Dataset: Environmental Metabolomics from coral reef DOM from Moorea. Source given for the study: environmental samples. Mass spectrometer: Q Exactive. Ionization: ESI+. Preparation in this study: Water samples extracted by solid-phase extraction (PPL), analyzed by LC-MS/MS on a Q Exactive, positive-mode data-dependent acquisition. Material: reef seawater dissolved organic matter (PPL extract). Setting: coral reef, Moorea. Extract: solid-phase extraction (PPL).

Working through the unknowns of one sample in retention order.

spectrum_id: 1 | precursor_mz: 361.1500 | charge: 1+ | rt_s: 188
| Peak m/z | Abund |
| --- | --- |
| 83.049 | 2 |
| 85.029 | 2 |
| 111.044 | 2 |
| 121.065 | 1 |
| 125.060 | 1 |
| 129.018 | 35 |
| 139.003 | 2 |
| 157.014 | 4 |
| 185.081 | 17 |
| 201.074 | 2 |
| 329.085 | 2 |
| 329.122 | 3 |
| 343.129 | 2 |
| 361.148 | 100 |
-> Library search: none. Formula candidates: C16H25O9+ (60% of fragment height). Fragments with one fitting formula: 129.018 C5H5O4+, 85.029 C4H5O2+, 83.049 C5H7O+.

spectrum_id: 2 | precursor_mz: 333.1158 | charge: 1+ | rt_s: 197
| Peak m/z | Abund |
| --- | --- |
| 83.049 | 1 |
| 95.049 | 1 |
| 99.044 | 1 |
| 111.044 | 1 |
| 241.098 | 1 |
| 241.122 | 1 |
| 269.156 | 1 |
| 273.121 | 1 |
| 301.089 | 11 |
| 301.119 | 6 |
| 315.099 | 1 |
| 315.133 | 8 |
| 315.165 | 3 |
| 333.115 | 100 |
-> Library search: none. Formula: undetermined. Mass differences fit CH4O to 301.089. Fragments with one fitting formula: 111.044 C6H7O2+, 99.044 C5H7O2+, 95.049 C6H7O+, 83.049 C5H7O+.

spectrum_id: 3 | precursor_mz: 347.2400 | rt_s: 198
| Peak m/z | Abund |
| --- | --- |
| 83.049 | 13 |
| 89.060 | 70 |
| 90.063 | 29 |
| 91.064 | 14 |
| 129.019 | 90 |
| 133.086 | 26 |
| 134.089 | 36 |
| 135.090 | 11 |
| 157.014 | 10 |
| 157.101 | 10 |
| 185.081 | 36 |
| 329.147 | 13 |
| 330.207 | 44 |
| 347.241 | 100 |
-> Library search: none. Formula: undetermined. Fragments with one fitting formula: 157.101 C12H13+, 133.086 C6H13O3+, 129.019 C5H5O4+, 89.060 C4H9O2+, 83.049 C5H7O+. Possible markers: 133.086 (polyethylene glycol unit), 89.060 (polyethylene glycol unit).

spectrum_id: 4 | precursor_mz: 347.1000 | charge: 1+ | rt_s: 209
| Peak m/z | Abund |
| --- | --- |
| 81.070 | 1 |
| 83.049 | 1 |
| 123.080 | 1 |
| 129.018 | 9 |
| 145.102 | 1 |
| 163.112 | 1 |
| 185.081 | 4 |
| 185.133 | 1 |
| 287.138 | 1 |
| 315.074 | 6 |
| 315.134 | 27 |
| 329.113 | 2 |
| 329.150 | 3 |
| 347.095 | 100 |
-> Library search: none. Formula: undetermined. Mass differences fit CH4O to 315.074. Fragments with one fitting formula: 129.018 C5H5O4+.

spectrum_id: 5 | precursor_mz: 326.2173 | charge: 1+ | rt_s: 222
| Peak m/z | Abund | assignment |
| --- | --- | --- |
| 75.044 | 10 | C3H7O2+ |
| 89.060 | 19 | C4H9O2+ |
| 99.044 | 9 | C5H7O2+ |
| 127.039 | 12 | C6H7O3+ |
| 127.075 | 67 | C7H11O2+ |
| 133.086 | 35 | C6H13O3+ |
| 155.034 | 14 | C7H7O4+ |
| 157.086 | 19 | C8H13O3+ |
| 192.086 | 10 |  |
| 208.119 | 14 |  |
| 250.129 | 15 |  |
| 263.149 | 100 | C12H23O6+ (C2H9NO lost) |
| 281.160 | 18 | C12H25O7+ (C2H7N lost) |
| 291.124 | 9 |  |
-> C14H32NO7+; most likely C14H28O7 as [M+NH4]+. No structure assigned. Estimated probability 0.82.

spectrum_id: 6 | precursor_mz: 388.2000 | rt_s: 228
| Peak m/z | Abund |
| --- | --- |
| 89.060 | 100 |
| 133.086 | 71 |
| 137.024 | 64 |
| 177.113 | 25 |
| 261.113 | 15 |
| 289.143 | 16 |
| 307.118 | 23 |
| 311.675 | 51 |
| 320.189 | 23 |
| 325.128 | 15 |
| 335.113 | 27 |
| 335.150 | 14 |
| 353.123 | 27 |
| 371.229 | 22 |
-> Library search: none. Formula: undetermined. Fragments with one fitting formula: 133.086 C6H13O3+, 89.060 C4H9O2+. Possible markers: 133.086 (polyethylene glycol unit), 89.060 (polyethylene glycol unit).

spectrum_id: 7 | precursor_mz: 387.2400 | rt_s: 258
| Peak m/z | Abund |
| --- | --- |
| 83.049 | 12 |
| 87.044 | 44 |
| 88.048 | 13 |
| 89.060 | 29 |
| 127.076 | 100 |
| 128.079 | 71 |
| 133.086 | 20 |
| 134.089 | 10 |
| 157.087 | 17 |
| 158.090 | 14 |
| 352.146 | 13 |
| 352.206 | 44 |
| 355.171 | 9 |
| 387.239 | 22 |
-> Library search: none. Formula: undetermined. Fragments with one fitting formula: 133.086 C6H13O3+, 127.076 C7H11O2+, 89.060 C4H9O2+, 87.044 C4H7O2+, 83.049 C5H7O+. Possible markers: 133.086 (polyethylene glycol unit), 89.060 (polyethylene glycol unit).

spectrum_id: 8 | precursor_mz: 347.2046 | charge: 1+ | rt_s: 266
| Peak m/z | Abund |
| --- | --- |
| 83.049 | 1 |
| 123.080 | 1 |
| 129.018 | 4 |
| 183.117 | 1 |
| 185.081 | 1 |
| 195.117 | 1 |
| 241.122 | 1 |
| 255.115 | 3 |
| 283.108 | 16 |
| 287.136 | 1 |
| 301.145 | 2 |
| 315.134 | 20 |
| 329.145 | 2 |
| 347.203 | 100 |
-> Ion formula C15H32NaO7+; adduct and structure open. This ion alone may not settle the call.

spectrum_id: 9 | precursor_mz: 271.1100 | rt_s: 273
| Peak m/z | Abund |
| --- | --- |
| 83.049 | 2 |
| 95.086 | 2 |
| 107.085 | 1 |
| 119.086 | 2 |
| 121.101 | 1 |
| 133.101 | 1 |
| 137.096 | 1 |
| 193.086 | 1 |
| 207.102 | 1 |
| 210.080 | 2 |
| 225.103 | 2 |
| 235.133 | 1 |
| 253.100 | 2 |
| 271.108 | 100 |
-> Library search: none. Formula: undetermined. Mass differences fit H2O to 253.100, HCl to 235.133. Fragments with one fitting formula: 137.096 C9H13O+, 133.101 C10H13+, 121.101 C9H13+, 119.086 C9H11+, 107.085 C8H11+, 95.086 C7H11+, 83.049 C5H7O+.

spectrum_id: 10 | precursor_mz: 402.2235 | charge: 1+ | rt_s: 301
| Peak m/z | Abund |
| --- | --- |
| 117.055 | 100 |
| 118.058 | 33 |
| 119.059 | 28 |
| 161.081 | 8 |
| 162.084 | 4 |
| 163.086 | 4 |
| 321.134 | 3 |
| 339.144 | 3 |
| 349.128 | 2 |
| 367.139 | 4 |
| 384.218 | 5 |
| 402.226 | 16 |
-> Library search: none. Formula: undetermined. Fragments with one fitting formula: 161.081 C7H13O4+, 117.055 C5H9O3+.

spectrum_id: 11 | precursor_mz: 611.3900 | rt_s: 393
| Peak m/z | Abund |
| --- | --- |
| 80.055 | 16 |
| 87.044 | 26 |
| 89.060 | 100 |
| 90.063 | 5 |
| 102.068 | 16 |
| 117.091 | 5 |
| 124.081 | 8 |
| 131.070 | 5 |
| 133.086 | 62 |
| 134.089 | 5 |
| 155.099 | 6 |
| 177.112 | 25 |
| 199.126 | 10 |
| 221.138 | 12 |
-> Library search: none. Formula: undetermined. Fragments with one fitting formula: 133.086 C6H13O3+, 131.070 C6H11O3+, 89.060 C4H9O2+, 87.044 C4H7O2+. Possible markers: 133.086 (polyethylene glycol unit), 89.060 (polyethylene glycol unit).

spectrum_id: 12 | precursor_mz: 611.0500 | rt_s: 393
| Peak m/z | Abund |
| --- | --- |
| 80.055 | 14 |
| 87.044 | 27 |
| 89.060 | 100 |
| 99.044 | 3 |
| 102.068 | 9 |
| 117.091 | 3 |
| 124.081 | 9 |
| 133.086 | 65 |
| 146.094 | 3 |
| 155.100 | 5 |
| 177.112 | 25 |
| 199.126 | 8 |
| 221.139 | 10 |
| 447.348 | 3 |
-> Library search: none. Formula: undetermined. Fragments with one fitting formula: 133.086 C6H13O3+, 89.060 C4H9O2+, 87.044 C4H7O2+. Possible markers: 133.086 (polyethylene glycol unit), 89.060 (polyethylene glycol unit).

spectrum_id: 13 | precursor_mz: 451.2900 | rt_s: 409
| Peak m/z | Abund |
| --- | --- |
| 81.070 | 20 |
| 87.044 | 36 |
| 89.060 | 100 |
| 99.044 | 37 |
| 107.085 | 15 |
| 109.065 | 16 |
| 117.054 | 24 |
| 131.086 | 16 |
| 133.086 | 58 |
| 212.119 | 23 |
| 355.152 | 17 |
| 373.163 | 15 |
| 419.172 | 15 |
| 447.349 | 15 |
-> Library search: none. Formula candidates: C22H43O9+ (74% of fragment height). Fragments with one fitting formula: 133.086 C6H13O3+, 131.086 C10H11+, 117.054 C5H9O3+, 109.065 C7H9O+, 107.085 C8H11+, 99.044 C5H7O2+, 89.060 C4H9O2+, 87.044 C4H7O2+, 81.070 C6H9+. Possible markers: 133.086 (polyethylene glycol unit), 89.060 (polyethylene glycol unit).

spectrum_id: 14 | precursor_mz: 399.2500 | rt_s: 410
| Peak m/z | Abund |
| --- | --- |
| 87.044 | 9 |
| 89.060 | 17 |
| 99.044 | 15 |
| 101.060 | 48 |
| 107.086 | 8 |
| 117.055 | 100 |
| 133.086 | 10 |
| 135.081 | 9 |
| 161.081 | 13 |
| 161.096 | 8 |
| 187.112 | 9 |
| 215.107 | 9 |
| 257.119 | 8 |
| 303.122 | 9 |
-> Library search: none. Formula candidates: C20H35N2O6+ (84% of fragment height). Fragments with one fitting formula: 161.081 C7H13O4+, 135.081 C9H11O+, 133.086 C6H13O3+, 117.055 C5H9O3+, 107.086 C8H11+, 101.060 C5H9O2+, 99.044 C5H7O2+, 89.060 C4H9O2+, 87.044 C4H7O2+. Possible markers: 89.060 (polyethylene glycol unit).

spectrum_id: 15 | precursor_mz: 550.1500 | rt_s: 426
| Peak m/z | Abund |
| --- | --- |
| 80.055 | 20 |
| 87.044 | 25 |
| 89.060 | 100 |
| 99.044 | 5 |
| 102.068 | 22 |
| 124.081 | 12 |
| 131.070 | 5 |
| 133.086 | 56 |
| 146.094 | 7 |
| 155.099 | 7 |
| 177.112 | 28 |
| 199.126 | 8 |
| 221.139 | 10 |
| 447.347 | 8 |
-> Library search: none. Formula: undetermined. Fragments with one fitting formula: 133.086 C6H13O3+, 131.070 C6H11O3+, 89.060 C4H9O2+, 87.044 C4H7O2+. Possible markers: 133.086 (polyethylene glycol unit), 89.060 (polyethylene glycol unit).

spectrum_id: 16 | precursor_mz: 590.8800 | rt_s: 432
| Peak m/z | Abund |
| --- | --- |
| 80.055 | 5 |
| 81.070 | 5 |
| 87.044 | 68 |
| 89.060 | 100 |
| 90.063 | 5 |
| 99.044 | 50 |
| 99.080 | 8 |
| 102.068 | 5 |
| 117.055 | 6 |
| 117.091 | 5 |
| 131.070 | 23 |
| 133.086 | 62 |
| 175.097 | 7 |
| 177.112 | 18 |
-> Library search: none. Formula: undetermined. Fragments with one fitting formula: 133.086 C6H13O3+, 131.070 C6H11O3+, 117.055 C5H9O3+, 99.080 C6H11O+, 99.044 C5H7O2+, 89.060 C4H9O2+, 87.044 C4H7O2+. Possible markers: 133.086 (polyethylene glycol unit), 89.060 (polyethylene glycol unit).

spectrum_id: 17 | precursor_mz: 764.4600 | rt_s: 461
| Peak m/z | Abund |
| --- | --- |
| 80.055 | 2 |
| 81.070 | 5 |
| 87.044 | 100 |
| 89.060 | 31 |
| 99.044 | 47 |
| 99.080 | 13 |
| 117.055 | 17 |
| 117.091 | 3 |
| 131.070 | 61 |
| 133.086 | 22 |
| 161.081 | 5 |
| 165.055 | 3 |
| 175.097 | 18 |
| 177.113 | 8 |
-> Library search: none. Formula: undetermined. Fragments with one fitting formula: 161.081 C7H13O4+, 133.086 C6H13O3+, 131.070 C6H11O3+, 117.055 C5H9O3+, 99.080 C6H11O+, 99.044 C5H7O2+, 89.060 C4H9O2+, 87.044 C4H7O2+, 81.070 C6H9+. Possible markers: 133.086 (polyethylene glycol unit), 89.060 (polyethylene glycol unit).

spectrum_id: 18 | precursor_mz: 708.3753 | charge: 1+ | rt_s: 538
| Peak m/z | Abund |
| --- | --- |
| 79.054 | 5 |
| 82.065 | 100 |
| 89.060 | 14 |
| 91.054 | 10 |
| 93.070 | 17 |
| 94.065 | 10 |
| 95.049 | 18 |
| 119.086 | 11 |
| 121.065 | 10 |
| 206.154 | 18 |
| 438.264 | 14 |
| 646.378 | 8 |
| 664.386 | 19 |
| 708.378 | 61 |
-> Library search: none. Formula candidates: C40H54NO10+ (93% of fragment height). Top candidate: [M+H]+ of C40H53NO10. Under C40H54NO10+: fragment formulas: 664.386 C39H54NO8+, 438.264 C27H36NO4+, 206.154 C13H20NO+, 121.065 C8H9O+, 119.086 C9H11+, 95.049 C6H7O+, 94.065 C6H8N+, 93.070 C7H9+, 91.054 C7H7+, 82.065 C5H8N+, 79.054 C6H7+. Mass differences fit CO2 to 664.386.

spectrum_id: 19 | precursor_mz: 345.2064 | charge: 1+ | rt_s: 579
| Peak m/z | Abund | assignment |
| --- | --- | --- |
| 81.070 | 54 | C6H9+ |
| 85.101 | 62 | C6H13+ |
| 95.086 | 58 | C7H11+ |
| 105.070 | 47 | C8H9+ |
| 107.086 | 56 | C8H11+ |
| 109.101 | 47 | C8H13+ |
| 113.096 | 75 | C7H13O+ |
| 121.101 | 65 | C9H13+ |
| 197.133 | 47 | C15H17+ |
| 277.216 | 67 |  |
| 285.185 | 47 | C19H25O2+ (C2H4O2 lost) |
| 313.180 | 91 | C20H25O3+ (CH4O lost) |
| 327.287 | 100 |  |
| 345.205 | 90 | precursor |
-> Ion formula C21H29O4+; adduct and structure open. Estimated probability 1.00.

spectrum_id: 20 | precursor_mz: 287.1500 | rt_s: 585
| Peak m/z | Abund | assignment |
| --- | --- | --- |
| 111.008 | 4 | C5H3O3+ |
| 129.018 | 100 | C5H5O4+ |
| 139.003 | 19 |  |
| 157.013 | 24 | C6H5O5+ |
| 157.102 | 3 |  |
| 185.081 | 13 | C9H13O4+ |
| 185.097 | 3 |  |
| 185.133 | 3 |  |
| 195.117 | 3 |  |
| 209.133 | 4 |  |
| 213.128 | 3 |  |
| 227.143 | 6 |  |
| 255.138 | 6 |  |
| 269.227 | 2 |  |
-> C14H23O6+; most likely C14H22O6 as [M+H]+. No structure assigned. Estimated probability 0.82.

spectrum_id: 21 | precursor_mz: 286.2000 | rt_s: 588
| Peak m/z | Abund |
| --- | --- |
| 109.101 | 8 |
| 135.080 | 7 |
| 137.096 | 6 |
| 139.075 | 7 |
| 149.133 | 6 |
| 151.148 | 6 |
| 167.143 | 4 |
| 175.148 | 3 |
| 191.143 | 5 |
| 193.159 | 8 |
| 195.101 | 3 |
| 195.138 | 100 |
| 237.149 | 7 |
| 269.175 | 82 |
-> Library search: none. Formula: undetermined. Fragments with one fitting formula: 151.148 C11H19+, 149.133 C11H17+, 139.075 C8H11O2+, 137.096 C9H13O+, 109.101 C8H13+.

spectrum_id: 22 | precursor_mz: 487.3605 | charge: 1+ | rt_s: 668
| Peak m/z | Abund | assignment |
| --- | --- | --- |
| 81.070 | 13 | C6H9+ |
| 93.070 | 5 | C7H9+ |
| 95.085 | 15 | C7H11+ |
| 107.086 | 10 | C8H11+ |
| 109.101 | 12 | C8H13+ |
| 119.085 | 5 | C9H11+ |
| 121.101 | 11 | C9H13+ |
| 123.117 | 5 | C9H15+ |
| 137.132 | 4 | C10H17+ |
| 145.101 | 4 | C11H13+ |
| 147.117 | 4 | C11H15+ |
| 173.096 | 4 | C12H13O+ |
| 469.353 | 5 |  |
| 487.359 | 100 | precursor |
-> C25H52NaO7+; most likely C25H52O7 as [M+Na]+. No structure assigned. This ion alone may not settle the call. Estimated probability 0.86.

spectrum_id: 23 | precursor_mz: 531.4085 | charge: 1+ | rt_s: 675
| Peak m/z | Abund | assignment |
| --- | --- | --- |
| 77.006 | 4 | C2H5OS+ |
| 83.086 | 5 | C6H11+ |
| 85.102 | 10 | C6H13+ |
| 97.101 | 10 | C7H13+ |
| 105.001 | 100 | C3H5O2S+ |
| 107.086 | 5 | C8H11+ |
| 109.102 | 5 | C8H13+ |
| 111.117 | 6 | C8H15+ |
| 119.085 | 4 |  |
| 121.101 | 10 | C9H13+ |
| 123.011 | 4 | C3H7O3S+ |
| 133.102 | 4 | C10H13+ |
| 159.117 | 5 | C12H15+ |
| 345.211 | 4 |  |
-> [M+H]+ of C30H58O5S; probably CCCCCCCCCCCCOC(=O)CCSCCC(=O)OCCCCCCC(O)CCCCC or a near isomer. Estimated probability 0.87.
Structure candidates for C30H58O5S [M+H]+, most likely first: Didodecyl 3,3'-sulphinylbispropionate, CCCCCCCCCCCCOC(=O)CC[S+]([O-])CCC(=O)OCCCCCCCCCCCC 0.23; CCCCCCCCCCCCOC(=O)CCSCCC(=O)OCCCCCCCCCCCCO (in silico) 0.08; CCCCCCCCCCCCOC(=O)CCSCC(O)C(=O)OCCCCCCCCCCCC 0.04; CCCCCCCCCCCCOC(=O)CCSCCC(=O)OCCCCCCC(O)CCCCC 0.04; not listed 0.61

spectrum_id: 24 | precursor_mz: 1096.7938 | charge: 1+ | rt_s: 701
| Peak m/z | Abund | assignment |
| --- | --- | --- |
| 85.101 | 9 | C6H13+ |
| 87.044 | 29 | C4H7O2+ |
| 89.060 | 100 | C4H9O2+ |
| 117.091 | 7 | C6H13O2+ |
| 133.086 | 48 | C6H13O3+ |
| 177.113 | 15 | C8H17O4+ |
| 281.096 | 4 | C21H13O+ |
| 437.469 | 5 |  |
| 558.163 | 4 |  |
| 679.787 | 5 |  |
| 957.401 | 5 |  |
-> Tentatively CCCCCCCCCCCCCCCCOCCOCCOCCOCCOCCOCCOCCOCCOCCOCCOCCOCCOCCOCCOCCOCCOCCOCCOCCO or a related isomer (C54H110O20, [M+NH4]+). Estimated probability 0.51.
Structure candidates for C54H110O20 [M+NH4]+, most likely first: CCCCCCCCCCCCCCCCOCCOCCOCCOCCOCCOCCOCCOCCOCCOCCOCCOCCOCCOCCOCCOCCOCCOCCOCCO 0.36; not listed 0.64

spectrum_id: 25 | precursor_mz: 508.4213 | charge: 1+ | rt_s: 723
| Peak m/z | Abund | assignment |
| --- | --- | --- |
| 83.086 | 3 |  |
| 85.101 | 11 | C6H13+ |
| 87.044 | 3 |  |
| 89.060 | 16 |  |
| 97.101 | 3 |  |
| 103.075 | 6 | C5H11O2+ |
| 117.055 | 100 | C5H9O3+ |
| 133.086 | 6 |  |
| 161.081 | 9 | C7H13O4+ |
| 267.144 | 10 | C11H23O7+ |
| 372.166 | 5 |  |
-> Tentatively CCCCCCCCCCCCCCCCOCCOCCOCCOCCOCC(=O)OC or a related isomer (C27H54O7, [M+NH4]+). Class: Carboxylic acids and derivatives. Estimated probability 0.57.
Structure candidates for C27H54O7 [M+NH4]+, most likely first: CCCCCCCCCCCCCCCCOCCOCCOCCOCCOCC(=O)OC 0.57; not listed 0.43

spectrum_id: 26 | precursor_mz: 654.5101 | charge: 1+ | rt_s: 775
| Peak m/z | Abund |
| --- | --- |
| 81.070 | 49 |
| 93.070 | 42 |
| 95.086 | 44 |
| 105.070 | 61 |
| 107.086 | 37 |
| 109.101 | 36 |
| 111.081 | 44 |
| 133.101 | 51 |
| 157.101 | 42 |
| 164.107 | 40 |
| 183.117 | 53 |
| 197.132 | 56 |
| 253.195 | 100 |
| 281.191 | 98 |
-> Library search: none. Formula candidates: C41H68NO5+ (100% of fragment height). Under C41H68NO5+: fragment formulas: 281.191 C20H25O+, 253.195 C19H25+, 197.132 C15H17+, 183.117 C14H15+, 164.107 C10H14NO+, 157.101 C12H13+, 133.101 C10H13+, 111.081 C7H11O+, 109.101 C8H13+, 107.086 C8H11+, 105.070 C8H9+, 95.086 C7H11+, 93.070 C7H9+, 81.070 C6H9+.

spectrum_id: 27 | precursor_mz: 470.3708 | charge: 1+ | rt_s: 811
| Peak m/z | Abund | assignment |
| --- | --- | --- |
| 100.112 | 23 | C6H14N+ |
| 182.154 | 7 | C11H20NO+ |
| 209.165 | 31 | C12H21N2O+ |
| 210.149 | 23 | C12H20NO2+ |
| 226.192 | 10 | C12H24N3O+ |
| 326.280 | 5 | C18H36N3O2+ |
| 336.228 | 7 |  |
| 435.334 | 28 | C24H43N4O3+ (H2O + NH3 lost) |
| 453.344 | 100 | C24H45N4O4+ (NH3 lost) |
-> Tentatively O=C1CCCCC(=O)NCCCCCCNC(=O)CCCCC(=O)NCCCCCCN1 (C24H44N4O4, [M+NH4]+). Estimated probability 0.68.
Structure candidates for C24H44N4O4 [M+NH4]+, most likely first: O=C1CCCCC(=O)NCCCCCCNC(=O)CCCCC(=O)NCCCCCCN1 0.68; not listed 0.32
